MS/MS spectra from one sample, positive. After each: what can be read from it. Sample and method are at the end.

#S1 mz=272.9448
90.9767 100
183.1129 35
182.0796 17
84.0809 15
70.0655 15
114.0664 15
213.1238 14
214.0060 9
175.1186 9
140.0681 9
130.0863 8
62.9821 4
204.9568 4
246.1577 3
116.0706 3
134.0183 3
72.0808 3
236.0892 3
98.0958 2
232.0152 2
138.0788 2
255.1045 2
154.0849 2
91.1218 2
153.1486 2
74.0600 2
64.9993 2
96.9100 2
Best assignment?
By mass alone: 70.0655 C4H8N+. Often a marker: 70.0655 (proline immonium); isomers are possible. No formula scored well. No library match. It comes off at 15 s.

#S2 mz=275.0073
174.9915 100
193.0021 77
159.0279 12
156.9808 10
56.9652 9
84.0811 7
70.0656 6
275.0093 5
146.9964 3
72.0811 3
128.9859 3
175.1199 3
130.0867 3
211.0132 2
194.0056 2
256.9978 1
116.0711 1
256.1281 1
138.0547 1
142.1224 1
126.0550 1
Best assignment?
Reads as metal adduct ion. It comes off at 22 s.

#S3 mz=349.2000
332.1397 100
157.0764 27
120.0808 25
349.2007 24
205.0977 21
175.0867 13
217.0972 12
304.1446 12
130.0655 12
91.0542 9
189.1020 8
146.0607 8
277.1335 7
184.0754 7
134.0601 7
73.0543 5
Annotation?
By mass alone: 157.0764 C10H9N2+, 130.0655 C9H8N+, 120.0808 C8H10N+, 91.0542 C7H7+. Often a marker: 120.0808 (phenylalanine immonium); isomers are possible. No formula scored well. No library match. It comes off at 221 s.

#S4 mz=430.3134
75.0266 100 C3H7S+
430.3142 44 precursor
92.0530 21 C3H10NS+
339.2693 12 C24H35O+ (loss of C3H9NS)
215.1800 9 C16H23+
107.0855 7 C8H11+
119.0859 7 C9H11+
81.0700 7 C6H9+
159.1170 7 C12H15+
174.0936 7
135.1164 6 C10H15+
93.0700 5 C7H9+
234.1109 5
105.8504 5
70.9153 4
Annotation?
Ion C27H44NOS+, likely [M+H-2H2O]+ of C27H47NO3S; structure open. It comes off at 357 s.
Candidates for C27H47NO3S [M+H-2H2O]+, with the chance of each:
CSCCNC(=O)CCC(C)C1CCC2C3C(O)CC4CC(O)CCC4(C)C3CCC12C (24%)
CSCCNC(=O)CCC(C)C1CCC2C3CC(O)C4CC(O)CCC4(C)C3CCC12C (in silico) (11%)
CSCCNC(=O)CCC(C)C1CCC2C3CCC4CC(O)CCC4(C)C3CC(O)C12C (4%)
other (61%)

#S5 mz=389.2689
165.0911 100 C10H13O2+
123.0442 79 C7H7O2+
81.0701 10 C6H9+
69.0701 9 C5H9+
371.2567 9 C24H35O3+ (loss of H2O)
95.0854 9 C7H11+
205.1217 8 C13H17O2+ (loss of C11H20O2)
334.0645 8
252.9061 8
163.1108 8
109.1018 8 C8H13+
191.1067 7 C12H15O2+ (loss of C12H22O2)
69.9759 5
Best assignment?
Tentative composition C24H37O4+. A better scan would help confirm this. It comes off at 386 s.

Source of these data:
Organism or sample type: Mus musculus
Instrument: Q Exactive
Method: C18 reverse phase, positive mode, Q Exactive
Social defeat: SD
Treatment: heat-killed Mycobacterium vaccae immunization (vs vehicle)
Strain: C57BL/6N
Time: day 62
Latitude and longitude as deposited: 40.10 N, 107.25 W
Setting: chronic disruption of rhythms
Material: feces
Data set: ONR Primary - Stool
